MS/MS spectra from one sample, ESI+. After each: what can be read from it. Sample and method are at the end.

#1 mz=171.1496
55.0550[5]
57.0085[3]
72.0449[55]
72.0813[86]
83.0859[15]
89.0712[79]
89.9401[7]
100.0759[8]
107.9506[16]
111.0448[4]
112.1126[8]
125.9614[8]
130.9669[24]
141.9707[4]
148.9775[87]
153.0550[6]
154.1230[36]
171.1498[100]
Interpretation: Neutral losses: NH3 to 154.1230. Best ion formula, uncertain: C9H19N2O+. Elutes at 39 s.

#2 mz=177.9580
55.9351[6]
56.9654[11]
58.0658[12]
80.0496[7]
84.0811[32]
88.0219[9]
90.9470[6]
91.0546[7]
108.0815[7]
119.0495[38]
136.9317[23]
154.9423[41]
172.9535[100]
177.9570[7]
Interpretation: Reads as inorganic or metal-containing ion. Elutes at 39 s.

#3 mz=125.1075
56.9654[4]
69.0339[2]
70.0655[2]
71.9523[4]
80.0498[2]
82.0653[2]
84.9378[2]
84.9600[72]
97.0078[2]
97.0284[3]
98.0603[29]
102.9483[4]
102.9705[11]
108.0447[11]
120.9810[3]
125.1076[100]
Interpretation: Ion formula C7H13N2+; adduct and structure open. This scan alone may not settle the call. Some main peaks are unassigned, so the spectrum may be mixed. Elutes at 40 s.

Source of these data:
Sample origin: Homo sapiens
Instrument: Q Exactive
Extract: 80% methanol
Material: saliva
Time: 10:00 h
Study: SEED - Saliva Dataset
Tags: saliva, human, SEED
